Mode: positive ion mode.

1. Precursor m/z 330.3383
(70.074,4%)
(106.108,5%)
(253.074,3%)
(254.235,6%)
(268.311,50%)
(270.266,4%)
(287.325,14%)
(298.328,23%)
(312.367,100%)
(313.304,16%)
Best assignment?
Ion formula probably C20H44NO2+. Much of the strong signal is not assigned to this ion. Elutes at 626 s.

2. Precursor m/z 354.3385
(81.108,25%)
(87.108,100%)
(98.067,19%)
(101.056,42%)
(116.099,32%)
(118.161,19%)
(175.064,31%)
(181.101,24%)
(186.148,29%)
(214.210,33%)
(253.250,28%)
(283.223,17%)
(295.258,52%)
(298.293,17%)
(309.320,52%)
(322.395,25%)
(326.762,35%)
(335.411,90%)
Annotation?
Ion formula probably C22H44NO2+. A better scan would help confirm this. Much of the strong signal is not assigned to this ion. Elutes at 626 s.

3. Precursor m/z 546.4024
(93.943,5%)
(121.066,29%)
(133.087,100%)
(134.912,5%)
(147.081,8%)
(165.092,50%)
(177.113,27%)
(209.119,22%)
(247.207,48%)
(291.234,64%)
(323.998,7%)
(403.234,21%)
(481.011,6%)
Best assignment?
[M+NH4]+ of C29H52O8; a weak lead is CCCCCCCCCc1ccc(OCCOCCOCCOCCOCCOCCOCCO)cc1 or something close to it. Confidence 0.51. Elutes at 629 s.
Candidates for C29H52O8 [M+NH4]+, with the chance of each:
- CCCCCCCCCc1ccc(OCCOCCOCCOCCOCCOCCOCCO)cc1: 0.21
- CCCCCCC(C)(C)c1ccc(OCCOCCOCCOCCOCCOCCOCCO)cc1: 0.17
- other: 0.62
Peak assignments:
- 121.066 = C8H9O+
- 147.081 = C10H11O+
- 165.092 = C10H13O2+
- 209.119 = C12H17O3+
- 247.207 = C17H27O+
- 291.234 = C19H31O2+
- 403.234 = C20H35O8+

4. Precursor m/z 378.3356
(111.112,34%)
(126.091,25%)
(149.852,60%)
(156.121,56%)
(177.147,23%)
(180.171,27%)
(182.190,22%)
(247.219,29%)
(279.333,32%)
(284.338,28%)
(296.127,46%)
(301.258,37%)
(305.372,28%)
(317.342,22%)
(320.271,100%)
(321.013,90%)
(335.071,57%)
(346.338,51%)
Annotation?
Composition C22H45NNaO2+; not identified further. Another ion of the same compound would help confirm this. Much of the strong signal is not assigned to this ion. Elutes at 631 s.

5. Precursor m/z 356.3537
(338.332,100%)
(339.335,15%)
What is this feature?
Composition C22H46NO2+; not identified further. Much of the strong signal is not assigned to this ion. Elutes at 635 s.

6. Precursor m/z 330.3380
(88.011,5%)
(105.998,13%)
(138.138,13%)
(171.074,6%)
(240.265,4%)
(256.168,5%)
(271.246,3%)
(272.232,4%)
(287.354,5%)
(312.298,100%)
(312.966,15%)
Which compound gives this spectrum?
Ion formula probably C20H44NO2+. Much of the strong signal is not assigned to this ion. Elutes at 636 s.

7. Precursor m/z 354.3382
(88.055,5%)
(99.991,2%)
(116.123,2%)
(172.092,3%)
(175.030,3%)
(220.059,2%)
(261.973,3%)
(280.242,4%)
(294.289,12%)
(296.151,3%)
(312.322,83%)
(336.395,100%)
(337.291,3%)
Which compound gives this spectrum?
Ion formula probably C22H44NO2+. A better scan would help confirm this. Much of the strong signal is not assigned to this ion. Elutes at 636 s.

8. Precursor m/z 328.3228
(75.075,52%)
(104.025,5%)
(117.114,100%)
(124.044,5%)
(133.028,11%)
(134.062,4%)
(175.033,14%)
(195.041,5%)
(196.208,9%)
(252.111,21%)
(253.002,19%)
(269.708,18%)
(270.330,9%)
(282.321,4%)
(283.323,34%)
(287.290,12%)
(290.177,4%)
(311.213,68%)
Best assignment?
Composition C20H42NO2+; not identified further. A better scan would help confirm this. Much of the strong signal is not assigned to this ion. Elutes at 638 s.

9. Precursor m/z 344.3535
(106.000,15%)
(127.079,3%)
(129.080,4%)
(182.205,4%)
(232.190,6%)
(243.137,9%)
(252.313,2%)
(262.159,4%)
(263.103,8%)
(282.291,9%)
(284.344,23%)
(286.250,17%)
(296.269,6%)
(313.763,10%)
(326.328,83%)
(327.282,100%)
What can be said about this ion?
Ion formula probably C21H46NO2+. Much of the strong signal is not assigned to this ion. Elutes at 640 s.

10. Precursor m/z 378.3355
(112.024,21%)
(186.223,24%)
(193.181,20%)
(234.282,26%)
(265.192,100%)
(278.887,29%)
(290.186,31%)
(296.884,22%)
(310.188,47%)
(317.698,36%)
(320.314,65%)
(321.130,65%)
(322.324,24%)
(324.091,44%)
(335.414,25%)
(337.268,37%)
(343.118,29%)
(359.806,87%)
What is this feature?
Ion formula probably C22H45NNaO2+. Another ion of the same compound would help confirm this. Much of the strong signal is not assigned to this ion. Elutes at 641 s.

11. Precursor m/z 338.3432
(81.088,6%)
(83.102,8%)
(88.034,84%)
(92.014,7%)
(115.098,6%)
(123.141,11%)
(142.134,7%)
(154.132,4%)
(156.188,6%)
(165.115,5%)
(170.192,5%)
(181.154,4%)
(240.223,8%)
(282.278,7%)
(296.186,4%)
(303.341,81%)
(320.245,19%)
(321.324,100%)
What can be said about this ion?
Ion formula probably C22H44NO+. A better scan would help confirm this. Much of the strong signal is not assigned to this ion. Elutes at 643 s.

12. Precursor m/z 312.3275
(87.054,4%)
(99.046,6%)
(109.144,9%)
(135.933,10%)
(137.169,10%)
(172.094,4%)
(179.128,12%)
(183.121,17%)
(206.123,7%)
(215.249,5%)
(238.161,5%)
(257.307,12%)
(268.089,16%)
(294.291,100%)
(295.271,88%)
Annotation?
Composition C20H42NO+; not identified further. A better scan would help confirm this. Much of the strong signal is not assigned to this ion. Elutes at 644 s.

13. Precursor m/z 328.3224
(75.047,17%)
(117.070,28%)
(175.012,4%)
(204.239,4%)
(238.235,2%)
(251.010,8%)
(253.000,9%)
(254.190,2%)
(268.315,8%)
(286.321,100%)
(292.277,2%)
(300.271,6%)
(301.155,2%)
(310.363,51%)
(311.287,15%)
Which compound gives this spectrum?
Ion formula probably C20H42NO2+. Elutes at 648 s.

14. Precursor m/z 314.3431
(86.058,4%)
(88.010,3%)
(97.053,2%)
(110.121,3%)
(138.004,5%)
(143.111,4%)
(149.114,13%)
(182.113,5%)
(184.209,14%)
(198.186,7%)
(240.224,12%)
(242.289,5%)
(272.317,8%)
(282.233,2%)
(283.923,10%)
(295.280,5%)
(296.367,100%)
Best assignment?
Ion formula probably C20H44NO+. A better scan would help confirm this. Much of the strong signal is not assigned to this ion. Elutes at 649 s.

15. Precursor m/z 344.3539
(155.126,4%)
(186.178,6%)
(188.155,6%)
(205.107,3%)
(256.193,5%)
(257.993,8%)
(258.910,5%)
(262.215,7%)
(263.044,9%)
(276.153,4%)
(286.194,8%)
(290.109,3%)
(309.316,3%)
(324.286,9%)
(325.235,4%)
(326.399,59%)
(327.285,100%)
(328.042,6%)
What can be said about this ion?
Ion formula probably C21H46NO2+. Much of the strong signal is not assigned to this ion. Elutes at 651 s.

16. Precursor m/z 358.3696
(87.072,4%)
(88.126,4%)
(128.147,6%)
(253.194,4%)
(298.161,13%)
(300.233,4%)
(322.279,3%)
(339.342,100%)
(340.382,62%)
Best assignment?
Ion formula probably C22H48NO2+. Elutes at 651 s.

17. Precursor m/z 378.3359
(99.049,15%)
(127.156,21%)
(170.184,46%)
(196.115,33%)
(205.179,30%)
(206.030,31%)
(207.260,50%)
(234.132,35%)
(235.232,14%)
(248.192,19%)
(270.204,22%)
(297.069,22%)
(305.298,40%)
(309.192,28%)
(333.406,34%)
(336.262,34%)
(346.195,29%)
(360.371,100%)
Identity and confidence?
Ion formula probably C22H45NNaO2+. Another ion of the same compound would help confirm this. Much of the strong signal is not assigned to this ion. Elutes at 652 s.

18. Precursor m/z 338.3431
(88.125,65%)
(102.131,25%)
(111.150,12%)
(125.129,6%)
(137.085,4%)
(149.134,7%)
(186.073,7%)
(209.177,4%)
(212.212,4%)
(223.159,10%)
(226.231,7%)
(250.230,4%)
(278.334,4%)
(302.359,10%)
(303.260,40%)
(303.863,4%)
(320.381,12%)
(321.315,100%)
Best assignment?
Ion formula probably C22H44NO+. Much of the strong signal is not assigned to this ion. Elutes at 653 s.

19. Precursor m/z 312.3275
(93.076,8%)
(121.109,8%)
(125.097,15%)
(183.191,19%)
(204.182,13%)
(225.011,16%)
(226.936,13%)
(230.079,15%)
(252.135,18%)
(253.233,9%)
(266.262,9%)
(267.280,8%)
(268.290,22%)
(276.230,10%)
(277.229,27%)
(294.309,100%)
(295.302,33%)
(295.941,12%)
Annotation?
Ion formula probably C20H42NO+. Much of the strong signal is not assigned to this ion. Elutes at 654 s.

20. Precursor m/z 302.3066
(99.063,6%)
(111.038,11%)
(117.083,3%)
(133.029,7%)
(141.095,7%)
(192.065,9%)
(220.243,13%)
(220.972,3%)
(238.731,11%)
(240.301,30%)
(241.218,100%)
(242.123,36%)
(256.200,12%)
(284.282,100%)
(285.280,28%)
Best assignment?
Composition C18H40NO2+; not identified further. Much of the strong signal is not assigned to this ion. Elutes at 655 s.

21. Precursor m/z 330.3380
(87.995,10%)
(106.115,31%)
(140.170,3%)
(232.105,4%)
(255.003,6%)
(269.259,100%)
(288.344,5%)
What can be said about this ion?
Ion formula probably C20H44NO2+. Much of the strong signal is not assigned to this ion. Elutes at 656 s.

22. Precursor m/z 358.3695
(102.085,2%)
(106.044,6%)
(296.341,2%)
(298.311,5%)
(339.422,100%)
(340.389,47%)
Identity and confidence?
Composition C22H48NO2+; not identified further. Elutes at 661 s.

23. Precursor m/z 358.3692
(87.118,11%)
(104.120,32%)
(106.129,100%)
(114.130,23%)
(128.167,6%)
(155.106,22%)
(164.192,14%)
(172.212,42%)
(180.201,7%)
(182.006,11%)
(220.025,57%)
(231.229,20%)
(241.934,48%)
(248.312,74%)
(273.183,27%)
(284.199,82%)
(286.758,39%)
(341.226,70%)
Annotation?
Ion formula probably C22H48NO2+. Much of the strong signal is not assigned to this ion. Elutes at 670 s.

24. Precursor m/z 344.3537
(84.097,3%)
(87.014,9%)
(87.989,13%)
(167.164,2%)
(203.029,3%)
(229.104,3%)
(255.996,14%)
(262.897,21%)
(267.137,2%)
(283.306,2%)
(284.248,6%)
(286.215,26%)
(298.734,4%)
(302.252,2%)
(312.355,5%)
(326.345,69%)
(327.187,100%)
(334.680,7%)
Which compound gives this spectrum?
Ion formula probably C21H46NO2+. Much of the strong signal is not assigned to this ion. Elutes at 671 s.

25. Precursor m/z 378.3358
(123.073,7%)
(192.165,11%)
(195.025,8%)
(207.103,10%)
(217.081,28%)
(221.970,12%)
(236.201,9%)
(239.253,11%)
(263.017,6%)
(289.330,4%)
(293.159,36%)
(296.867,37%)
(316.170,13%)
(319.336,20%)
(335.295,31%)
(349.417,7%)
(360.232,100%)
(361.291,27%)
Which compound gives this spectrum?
Composition C22H45NNaO2+; not identified further. Another ion of the same compound would help confirm this. Much of the strong signal is not assigned to this ion. Elutes at 672 s.

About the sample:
Species: Homo sapiens
Instrument: LTQ Orbitrap Velos
Treatment: viral protein NSP13 plasmid
Material: cells
Strain: HEK293T
Time: 48 h
Title: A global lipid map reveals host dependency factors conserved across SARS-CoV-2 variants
